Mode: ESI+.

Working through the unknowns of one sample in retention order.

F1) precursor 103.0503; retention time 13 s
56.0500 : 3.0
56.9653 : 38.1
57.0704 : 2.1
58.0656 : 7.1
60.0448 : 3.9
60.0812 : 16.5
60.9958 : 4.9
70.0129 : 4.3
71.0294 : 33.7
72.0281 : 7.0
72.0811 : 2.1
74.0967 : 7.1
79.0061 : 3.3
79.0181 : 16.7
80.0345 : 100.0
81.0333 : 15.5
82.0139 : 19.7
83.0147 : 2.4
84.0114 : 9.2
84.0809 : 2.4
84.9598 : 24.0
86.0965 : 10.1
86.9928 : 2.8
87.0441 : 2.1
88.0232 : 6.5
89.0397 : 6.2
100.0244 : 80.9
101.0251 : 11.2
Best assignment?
Tentative composition C3H7N2O2+. This spectrum alone may not be enough to confirm it. Some main peaks are unassigned, so the spectrum may be mixed.

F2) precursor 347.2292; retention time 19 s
56.0500 : 5.3 "C3H6N+"
60.0449 : 6.5 "C2H6NO+"
70.0655 : 11.8 "C4H8N+"
72.0811 : 51.5 "C4H10N+"
74.0603 : 14.4 "C3H8NO+"
84.0445 : 25.9 "C4H6NO+"
84.0809 : 100.0 "C5H10N+"
86.0965 : 29.0 "C5H12N+"
87.0554 : 8.4 "C3H7N2O+"
90.0549 : 6.5 "C3H8NO2+"
101.0710 : 8.9 "C4H9N2O+"
102.0551 : 18.3 "C4H8NO2+"
110.0714 : 6.2 "C5H8N3+"
116.0710 : 6.2 "C5H10NO2+"
120.0657 : 24.2 "C4H10NO3+"
127.0868 : 8.6 "C6H11N2O+"
128.1074 : 7.4 "C7H14NO+"
129.1025 : 73.5 "C6H13N2O+"
130.0502 : 23.2 "C5H8NO3+"
130.0866 : 31.5 "C6H12NO2+"
130.1060 : 6.4
133.0611 : 8.2 "C4H9N2O3+"
147.0767 : 26.7 "C5H11N2O3+"
147.1131 : 31.9 "C6H15N2O2+"
148.0606 : 9.1 "C5H10NO4+"
167.0565 : 6.7 "C6H7N4O2+"
169.0973 : 6.3 "C8H13N2O2+"
173.1287 : 67.5 "C8H17N2O2+"
182.1292 : 14.7 "C9H16N3O+"
183.1133 : 15.2 "C9H15N2O2+"
186.1241 : 8.2 "C8H16N3O2+"
187.1080 : 20.7 "C8H15N2O3+"
200.1399 : 5.4 "C9H18N3O2+"
201.0876 : 5.5 "C8H13N2O4+"
201.1238 : 15.6 "C9H17N2O3+"
347.2288 : 25.7 "precursor"
Identity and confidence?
[M+H]+ of C15H30N4O5; a weak lead is serylisoleucyllysine, CCC(C)C(NC(=O)C(N)CO)C(=O)NC(CCCCN)C(=O)O or something close to it. Confidence 0.52.
Ranked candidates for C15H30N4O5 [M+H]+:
- isoleucylseryllysine, CCC(C)C(N)C(=O)NC(CO)C(=O)NC(CCCCN)C(=O)O, p=13%
- Leu-Ser-Lys, CC(C)CC(N)C(=O)NC(CO)C(=O)NC(CCCCN)C(=O)O, p=9%
- serylisoleucyllysine, CCC(C)C(NC(=O)C(N)CO)C(=O)NC(CCCCN)C(=O)O, p=6%
- serylleucyllysine, CC(C)CC(NC(=O)C(N)CO)C(=O)NC(CCCCN)C(=O)O, p=5%
- not listed, p=67%

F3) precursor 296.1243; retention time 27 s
70.0654 : 20.9 "C4H8N+"
72.0811 : 12.6 "C4H10N+"
84.0445 : 17.7 "C4H6NO+"
84.0809 : 40.0 "C5H10N+"
85.0397 : 39.2 "C3H5N2O+"
86.0965 : 18.3 "C5H12N+"
87.0553 : 24.4 "C3H7N2O+"
88.0394 : 21.1 "C3H6NO2+"
100.0757 : 9.9 "C5H10NO+"
107.0493 : 12.1 "C7H7O+"
110.0714 : 11.2 "C5H8N3+"
118.0653 : 9.5 "C8H8N+"
120.0812 : 23.7 "C8H10N+"
123.0442 : 13.0 "C7H7O2+"
126.0552 : 31.0 "C6H8NO2+"
129.1025 : 10.2 "C6H13N2O+"
134.0604 : 14.6 "C8H8NO+"
136.0761 : 100.0 "C8H10NO+"
138.0554 : 9.0 "C7H8NO2+"
165.0548 : 63.5 "C9H9O3+"
166.0725 : 16.8
182.0816 : 71.6 "C9H12NO3+"
186.0766 : 18.7 "C8H12NO4+"
191.0820 : 12.0 "C10H11N2O2+"
193.0977 : 10.1 "C10H13N2O2+"
198.0554 : 11.1 "C12H8NO2+"
204.0868 : 30.9 "C8H14NO5+"
216.0656 : 31.9 "C12H10NO3+"
233.0919 : 9.4 "C12H13N2O3+"
237.0870 : 23.2 "C11H13N2O4+"
251.1027 : 24.5 "C12H15N2O4+"
261.0866 : 9.2 "C13H13N2O4+"
261.1236 : 10.1
262.0712 : 28.5
278.1499 : 10.6
279.0973 : 17.3 "C13H15N2O5+"
What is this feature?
[M+H]+ of C13H17N3O5; probably Asparaginyl-Tyrosine, NC(=O)CC(N)C(=O)NC(Cc1ccc(O)cc1)C(=O)O or a near isomer. Confidence 0.71.
Ranked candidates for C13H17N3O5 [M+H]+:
- Asparaginyl-Tyrosine, NC(=O)CC(N)C(=O)NC(Cc1ccc(O)cc1)C(=O)O, p=71%
- not listed, p=29%

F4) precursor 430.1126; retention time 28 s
60.0448 : 2.6
70.0654 : 11.2 "C4H8N+"
72.0811 : 13.2 "C4H10N+"
74.0603 : 2.5
81.0337 : 24.1 "C5H5O+"
82.0369 : 2.3
84.0445 : 6.8 "C4H6NO+"
84.0809 : 13.6 "C5H10N+"
86.0965 : 18.6 "C5H12N+"
101.0710 : 4.0 "C4H9N2O+"
110.0714 : 9.9 "C5H8N3+"
120.0810 : 4.6 "C8H10N+"
127.0869 : 2.1
129.1025 : 11.2 "C6H13N2O+"
130.0868 : 4.2 "C6H12NO2+"
136.0622 : 100.0 "C5H6N5+"
137.0593 : 2.3
137.0653 : 3.4
143.1184 : 3.8
147.0767 : 2.7
147.1131 : 4.5 "C6H15N2O2+"
156.0768 : 4.7 "C6H10N3O2+"
157.1337 : 2.5
187.0718 : 2.0
187.1081 : 2.5
201.0875 : 2.2
203.1035 : 3.0
216.0881 : 2.3
332.0761 : 2.4
What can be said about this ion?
Tentative composition C15H21N5O8P+. Confidence 0.70.

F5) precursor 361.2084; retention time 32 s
56.0500 : 5.2 "C3H6N+"
70.0654 : 13.5 "C4H8N+"
72.0811 : 11.2 "C4H10N+"
74.0603 : 15.4 "C3H8NO+"
83.0605 : 4.1 "C4H7N2+"
84.0445 : 10.9 "C4H6NO+"
84.0809 : 17.6 "C5H10N+"
85.0843 : 3.7
86.0965 : 100.0 "C5H12N+"
87.0553 : 7.3 "C3H7N2O+"
87.0998 : 3.2
101.0710 : 5.6 "C4H9N2O+"
102.0551 : 15.1 "C4H8NO2+"
104.0529 : 3.1
110.0715 : 4.9 "C5H8N3+"
116.0709 : 3.4
120.0658 : 33.9 "C4H10NO3+"
129.0661 : 3.9
129.1025 : 18.2 "C6H13N2O+"
130.0503 : 4.5 "C5H8NO3+"
130.1056 : 7.7
131.1184 : 3.8
141.0663 : 5.3 "C6H9N2O2+"
159.0764 : 4.7 "C6H11N2O3+"
187.1445 : 22.9 "C9H19N2O2+"
196.1450 : 9.1 "C10H18N3O+"
197.1291 : 15.5 "C10H17N2O2+"
201.1239 : 14.2 "C9H17N2O3+"
215.1392 : 35.6 "C10H19N2O3+"
224.1392 : 3.8
225.1236 : 4.8 "C11H17N2O3+"
231.0983 : 7.8 "C9H15N2O5+"
242.1497 : 4.3 "C11H20N3O3+"
243.1340 : 9.6 "C11H19N2O4+"
326.1714 : 9.5 "C15H24N3O5+"
343.1976 : 5.0 "C15H27N4O5+"
Which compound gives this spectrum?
[M+H]+ of C15H28N4O6; a weak lead is Leu-Gln-Thr, CC(C)CC(N)C(=O)NC(CCC(N)=O)C(=O)NC(C(=O)O)C(C)O or something close to it. Confidence 0.52.
Ranked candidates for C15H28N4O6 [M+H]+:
- Leu-Gln-Thr, CC(C)CC(N)C(=O)NC(CCC(N)=O)C(=O)NC(C(=O)O)C(C)O, p=33%
- Leu-Thr-Gln, CC(C)CC(N)C(=O)NC(C(=O)NC(CCC(N)=O)C(=O)O)C(C)O, p=5%
- Ile-Gln-Thr, CCC(C)C(N)C(=O)NC(CCC(N)=O)C(=O)NC(C(=O)O)C(C)O, p=5%
- not listed, p=57%

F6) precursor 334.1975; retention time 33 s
56.0500 : 9.3 "C3H6N+"
60.0448 : 34.4 "C2H6NO+"
70.0655 : 29.5 "C4H8N+"
72.0812 : 10.5 "C4H10N+"
74.0604 : 13.4 "C3H8NO+"
84.0446 : 11.7 "C4H6NO+"
84.0808 : 28.3 "C5H10N+"
86.0966 : 74.2 "C5H12N+"
87.0554 : 7.7 "C3H7N2O+"
87.1000 : 5.7
88.0395 : 7.7 "C3H6NO2+"
98.0241 : 5.5 "C4H4NO2+"
101.0713 : 22.6 "C4H9N2O+"
110.0715 : 9.6 "C5H8N3+"
115.0507 : 10.6 "C4H7N2O2+"
116.0709 : 7.3 "C5H10NO2+"
123.8705 : 5.5
125.0236 : 48.6 "C6H5O3+"
129.1026 : 10.7 "C6H13N2O+"
130.0503 : 5.9 "C5H8NO3+"
142.1228 : 7.3 "C8H16NO+"
143.1183 : 12.3 "C7H15N2O+"
157.0612 : 12.2 "C6H9N2O3+"
157.0976 : 8.7 "C7H13N2O2+"
158.1368 : 7.1
173.0927 : 6.1 "C7H13N2O3+"
173.1285 : 26.9 "C8H17N2O2+"
174.0878 : 9.2 "C6H12N3O3+"
187.1445 : 100.0 "C9H19N2O2+"
188.0751 : 5.0
188.1483 : 12.9
201.1243 : 7.2 "C9H17N2O3+"
202.0834 : 17.7 "C7H12N3O4+"
215.1395 : 21.9 "C10H19N2O3+"
219.1350 : 7.7 "C9H19N2O4+"
316.1862 : 5.6 "C14H26N3O5+"
What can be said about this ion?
[M+H]+ of C14H27N3O6; a weak lead is Leu-Thr-Thr, CC(C)CC(N)C(=O)NC(C(=O)NC(C(=O)O)C(C)O)C(C)O or something close to it. Confidence 0.51.
Ranked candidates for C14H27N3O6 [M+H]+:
- Leu-Thr-Thr, CC(C)CC(N)C(=O)NC(C(=O)NC(C(=O)O)C(C)O)C(C)O, p=28%
- Ile-Thr-Thr, CCC(C)C(N)C(=O)NC(C(=O)NC(C(=O)O)C(C)O)C(C)O, p=8%
- not listed, p=64%

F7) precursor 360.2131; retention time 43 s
55.0548 : 2.5
56.0500 : 2.4
70.0655 : 9.3 "C4H8N+"
72.0811 : 49.3 "C4H10N+"
84.0445 : 5.0 "C4H6NO+"
84.0809 : 18.4 "C5H10N+"
86.0965 : 100.0 "C5H12N+"
87.0553 : 3.9
87.0999 : 7.8
88.0394 : 3.5
101.1074 : 4.0 "C5H13N2+"
102.0549 : 3.8
129.1025 : 27.8 "C6H13N2O+"
130.0504 : 4.4 "C5H8NO3+"
130.1060 : 4.2
133.0612 : 6.5 "C4H9N2O3+"
143.1182 : 7.8 "C7H15N2O+"
148.0608 : 14.0 "C5H10NO4+"
171.1131 : 4.3 "C8H15N2O2+"
175.1192 : 4.0
184.0718 : 2.9
185.0561 : 6.8 "C7H9N2O4+"
185.1652 : 61.2 "C10H21N2O+"
186.1690 : 6.3
189.1237 : 7.8 "C8H17N2O3+"
199.1814 : 11.3 "C11H23N2O+"
200.1850 : 2.9
202.0833 : 3.6
203.1391 : 3.0
213.1599 : 22.9 "C11H21N2O2+"
214.1638 : 2.9
225.1590 : 2.7
230.0774 : 4.5 "C8H12N3O5+"
246.1450 : 2.8
247.1293 : 5.7 "C10H19N2O5+"
261.1443 : 4.2 "C11H21N2O5+"
Identity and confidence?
[M+H]+ of C16H29N3O6; a weak lead is Leu-Val-Glu, CC(C)CC(N)C(=O)NC(C(=O)NC(CCC(=O)O)C(=O)O)C(C)C or something close to it. Confidence 0.51.
Ranked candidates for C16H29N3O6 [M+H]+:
- Val-Ile-Glu, CCC(C)C(NC(=O)C(N)C(C)C)C(=O)NC(CCC(=O)O)C(=O)O, p=6%
- Leu-Val-Glu, CC(C)CC(N)C(=O)NC(C(=O)NC(CCC(=O)O)C(=O)O)C(C)C, p=4%
- Ile-Val-Glu, CCC(C)C(N)C(=O)NC(C(=O)NC(CCC(=O)O)C(=O)O)C(C)C, p=4%
- not listed, p=86%

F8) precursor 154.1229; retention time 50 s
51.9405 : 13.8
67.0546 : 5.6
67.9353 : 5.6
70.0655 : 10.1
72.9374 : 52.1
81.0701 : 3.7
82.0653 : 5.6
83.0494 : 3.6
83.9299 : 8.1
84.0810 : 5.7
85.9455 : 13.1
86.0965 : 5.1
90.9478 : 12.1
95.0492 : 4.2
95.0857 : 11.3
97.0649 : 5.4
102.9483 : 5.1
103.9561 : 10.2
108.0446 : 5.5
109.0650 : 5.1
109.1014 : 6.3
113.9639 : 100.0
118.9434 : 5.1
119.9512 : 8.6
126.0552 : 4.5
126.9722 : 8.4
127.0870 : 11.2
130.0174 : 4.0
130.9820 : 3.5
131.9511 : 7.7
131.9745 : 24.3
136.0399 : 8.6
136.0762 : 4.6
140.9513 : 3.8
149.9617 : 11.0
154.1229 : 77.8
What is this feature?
Likely inorganic or metal-containing ion. Confidence 0.80.

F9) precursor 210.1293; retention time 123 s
56.0500 : 0.5
70.0655 : 14.1 "C4H8N+"
81.0337 : 0.9 "C5H5O+"
84.0446 : 0.6 "C4H6NO+"
86.0966 : 0.8 "C5H12N+"
114.0552 : 0.6
123.0607 : 1.5 "C8H8F+"
142.0503 : 0.6
151.0391 : 0.5
162.0550 : 0.7
163.0582 : 1.0
163.0919 : 1.4 "C11H12F+"
164.0616 : 0.6
187.9173 : 0.6
192.1189 : 1.6 "C12H15FN+"
193.1226 : 0.6
193.9308 : 0.5
210.1292 : 100.0 "precursor"
What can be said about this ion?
Ion C12H17FNO+, likely [M+H]+ of C12H16FNO; structure open. Confidence 0.88.
Ranked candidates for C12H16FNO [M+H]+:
- [(3S,4R)-4-(4-fluorophenyl)piperidin-3-yl]methanol, OCC1CNCCC1c1ccc(F)cc1, p=18%
- not listed, p=82%

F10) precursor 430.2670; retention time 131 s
69.0702 : 4.8 "C5H9+"
70.0655 : 21.6 "C4H8N+"
72.0810 : 62.0 "C4H10N+"
84.0445 : 8.7 "C4H6NO+"
84.0809 : 20.8 "C5H10N+"
86.0965 : 100.0 "C5H12N+"
87.0554 : 8.3 "C3H7N2O+"
87.1000 : 6.9
91.8877 : 4.4
102.0551 : 10.1 "C4H8NO2+"
120.0811 : 13.7 "C8H10N+"
129.1025 : 16.8 "C6H13N2O+"
136.0762 : 7.0 "C8H10NO+"
141.1030 : 4.8 "C7H13N2O+"
143.1184 : 36.5 "C7H15N2O+"
153.0430 : 4.7
155.0819 : 5.3 "C7H11N2O2+"
171.1127 : 22.0 "C8H15N2O2+"
171.1492 : 5.3 "C9H19N2O+"
185.1292 : 6.7 "C9H17N2O2+"
185.1654 : 5.6 "C10H21N2O+"
185.1901 : 5.0 "C12H25O+"
186.1242 : 15.1 "C8H16N3O2+"
187.1084 : 4.7 "C8H15N2O3+"
199.1808 : 9.8 "C11H23N2O+"
200.1038 : 8.7 "C8H14N3O3+"
201.1239 : 8.5 "C9H17N2O3+"
203.1396 : 4.6 "C9H19N2O3+"
213.1607 : 4.8 "C11H21N2O2+"
214.1186 : 6.4 "C9H16N3O3+"
215.1392 : 11.2 "C10H19N2O3+"
217.1539 : 5.4
228.1347 : 9.9 "C10H18N3O3+"
229.1190 : 6.6 "C10H17N2O4+"
236.0474 : 5.1
396.4146 : 4.5
What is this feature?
Tentative composition C19H36N5O6+. Confidence 0.52.

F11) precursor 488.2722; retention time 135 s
70.0653 : 28.9 "C4H8N+"
72.0810 : 51.4 "C4H10N+"
84.0445 : 14.5 "C4H6NO+"
84.0808 : 21.3 "C5H10N+"
86.0965 : 100.0 "C5H12N+"
87.0998 : 5.6
102.0551 : 11.3 "C4H8NO2+"
120.0810 : 12.7 "C8H10N+"
129.0661 : 10.2 "C5H9N2O2+"
129.1025 : 17.4 "C6H13N2O+"
132.1020 : 12.2 "C6H14NO2+"
133.0610 : 5.2 "C4H9N2O3+"
136.0761 : 11.6 "C8H10NO+"
141.0659 : 5.4 "C6H9N2O2+"
143.1182 : 10.8 "C7H15N2O+"
147.0767 : 8.9 "C5H11N2O3+"
155.1178 : 6.1 "C8H15N2O+"
157.1333 : 7.8 "C8H17N2O+"
171.1125 : 7.3 "C8H15N2O2+"
172.0074 : 5.4
173.1286 : 4.9 "C8H17N2O2+"
187.1084 : 7.0 "C8H15N2O3+"
197.1290 : 7.4 "C10H17N2O2+"
200.1400 : 24.8 "C9H18N3O2+"
201.1239 : 13.0 "C9H17N2O3+"
212.1036 : 6.3 "C9H14N3O3+"
215.1387 : 9.4 "C10H19N2O3+"
228.1346 : 9.5 "C10H18N3O3+"
229.1187 : 9.2 "C10H17N2O4+"
231.1706 : 6.8 "C11H23N2O3+"
240.0977 : 9.1 "C10H14N3O4+"
242.1506 : 5.3 "C11H20N3O3+"
243.1339 : 18.4 "C11H19N2O4+"
247.1112 : 5.9
258.1091 : 5.6 "C10H16N3O5+"
261.1444 : 8.6 "C11H21N2O5+"
What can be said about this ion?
Ion C21H38N5O8+, likely [M+H]+ of C21H37N5O8; structure open. Confidence 0.74.

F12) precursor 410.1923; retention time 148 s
70.0654 : 22.9 "C4H8N+"
72.0811 : 20.5 "C4H10N+"
84.0446 : 9.9 "C4H6NO+"
84.0809 : 15.5 "C5H10N+"
85.0398 : 8.3 "C3H5N2O+"
86.0965 : 100.0 "C5H12N+"
87.0999 : 7.4
88.0394 : 9.2 "C3H6NO2+"
91.8897 : 6.8
110.0715 : 10.8 "C5H8N3+"
120.0810 : 52.1 "C8H10N+"
129.1025 : 18.5 "C6H13N2O+"
130.0655 : 10.7 "C9H8N+"
132.1024 : 19.5 "C6H14NO2+"
135.0684 : 6.3
136.0761 : 83.3 "C8H10NO+"
137.0795 : 12.2
146.0604 : 7.1 "C9H8NO+"
157.1337 : 16.4 "C8H17N2O+"
173.1286 : 6.2 "C8H17N2O2+"
175.0873 : 10.1 "C10H11N2O+"
188.0706 : 6.1 "C11H10NO2+"
197.0900 : 9.4
199.1808 : 5.8 "C11H23N2O+"
206.0814 : 9.4 "C11H12NO3+"
217.0976 : 8.1 "C12H13N2O2+"
233.0921 : 12.6 "C12H13N2O3+"
234.1129 : 7.1 "C13H16NO3+"
234.1235 : 28.3 "C12H16N3O2+"
244.0961 : 5.5
251.1025 : 86.9 "C12H15N2O4+"
252.1058 : 8.8
279.0977 : 14.6 "C13H15N2O5+"
296.1600 : 6.9 "C14H22N3O4+"
310.1746 : 5.3
357.1811 : 16.9
Which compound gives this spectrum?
[M+H]+ of C19H27N3O7; a weak lead is Asp-Tyr-Ile, CCC(C)C(NC(=O)C(Cc1ccc(O)cc1)NC(=O)C(N)CC(=O)O)C(=O)O or something close to it. Confidence 0.51.

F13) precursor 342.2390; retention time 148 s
58.0656 : 7.8 "C3H8N+"
69.0703 : 2.9
70.0654 : 22.3 "C4H8N+"
72.0810 : 9.5 "C4H10N+"
84.0809 : 8.2 "C5H10N+"
86.0965 : 100.0 "C5H12N+"
87.0998 : 5.7
89.0598 : 4.5
104.0218 : 2.4
110.0714 : 2.8
116.0708 : 60.9 "C5H10NO2+"
120.0810 : 3.0
129.1023 : 4.7 "C6H13N2O+"
133.0862 : 4.1
136.0761 : 4.4 "C8H10NO+"
137.0599 : 2.6
163.0396 : 3.9
197.0898 : 3.7
199.1811 : 20.4 "C11H23N2O+"
215.8615 : 2.9
227.1756 : 7.3 "C12H23N2O2+"
265.0856 : 5.4
283.0604 : 12.2
297.1130 : 3.9
325.0710 : 3.1
Best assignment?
[M+H]+ of C17H31N3O4; a weak lead is Ile-Ile-Pro, CCC(C)C(N)C(=O)NC(C(=O)N1CCCC1C(=O)O)C(C)CC or something close to it. Likely class: Carboxylic acids and derivatives. Confidence 0.52.
Ranked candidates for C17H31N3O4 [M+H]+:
- Ile-Ile-Pro, CCC(C)C(N)C(=O)NC(C(=O)N1CCCC1C(=O)O)C(C)CC, p=25%
- Ile-Leu-Pro, CCC(C)C(N)C(=O)NC(CC(C)C)C(=O)N1CCCC1C(=O)O, p=8%
- Leu-Ile-Pro, CCC(C)C(NC(=O)C(N)CC(C)C)C(=O)N1CCCC1C(=O)O, p=5%
- Leu-Leu-Pro, CC(C)CC(N)C(=O)NC(CC(C)C)C(=O)N1CCCC1C(=O)O, p=5%
- not listed, p=57%

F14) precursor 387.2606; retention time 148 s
65.9642 : 2.0
70.0655 : 16.8 "C4H8N+"
72.0810 : 45.2 "C4H10N+"
73.0846 : 2.2
84.0809 : 8.7 "C5H10N+"
86.0965 : 100.0 "C5H12N+"
87.0503 : 2.0
87.0999 : 6.5
89.0598 : 7.2
91.8880 : 2.1
116.0706 : 3.9
120.0809 : 5.2 "C8H10N+"
129.1026 : 16.4 "C6H13N2O+"
132.1023 : 5.1 "C6H14NO2+"
133.0862 : 5.3
136.0761 : 2.6
143.1182 : 7.7 "C7H15N2O+"
157.0971 : 4.3 "C7H13N2O2+"
157.1338 : 18.5 "C8H17N2O+"
171.1492 : 4.0
173.1288 : 7.8 "C8H17N2O2+"
177.1127 : 2.0
185.1287 : 11.2 "C9H17N2O2+"
189.1237 : 4.7 "C8H17N2O3+"
199.1447 : 3.6
201.1245 : 2.3
203.1392 : 10.1 "C9H19N2O3+"
230.1582 : 3.2
231.1704 : 5.6 "C11H23N2O3+"
256.1652 : 3.3
270.1810 : 3.7
281.8227 : 2.1
Best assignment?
Ion C18H35N4O5+, likely [M+H]+ of C18H34N4O5; structure open. Confidence 0.87.
Ranked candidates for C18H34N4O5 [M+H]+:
- CCC(C)C(N)C(=O)NC(C)C(=O)NC(C)C(=O)NC(C(=O)O)C(C)CC, p=9%
- CCC(C)C(NC(=O)C(NC(=O)C(C)NC(=O)C(C)N)C(C)CC)C(=O)O, p=6%
- CCC(C)C(NC(=O)C(C)NC(=O)C(C)NC(=O)C(N)CC(C)C)C(=O)O (in silico), p=3%
- not listed, p=82%

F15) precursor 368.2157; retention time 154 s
50.0669 : 5.5
56.0601 : 6.8
59.9143 : 6.2
70.0654 : 32.6 "C4H8N+"
72.0811 : 22.9 "C4H10N+"
84.0444 : 6.1 "C4H6NO+"
84.0810 : 13.4 "C5H10N+"
86.0965 : 51.6 "C5H12N+"
90.0550 : 6.9 "C3H8NO2+"
91.8894 : 9.7
98.0077 : 6.6
102.9320 : 6.7
116.0707 : 6.9 "C5H10NO2+"
120.0810 : 42.6 "C8H10N+"
129.1025 : 20.6 "C6H13N2O+"
136.0761 : 24.2 "C8H10NO+"
142.0480 : 7.5 "C4H9NNaO3+"
157.1546 : 6.7
171.1832 : 5.9
177.0550 : 52.8 "C10H9O3+"
191.2410 : 6.0
196.9600 : 6.5
211.1057 : 25.0 "C8H16N2NaO3+"
255.1315 : 55.8 "C10H20N2NaO4+"
267.1676 : 7.4 "C12H24N2NaO3+"
281.9952 : 7.0
308.2620 : 7.5
324.1889 : 22.0 "C14H27N3NaO4+"
331.3155 : 6.9
351.6564 : 7.6
368.2155 : 100.0 "precursor"
What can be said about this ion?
Tentative composition C16H31N3NaO5+. Confidence 0.59.
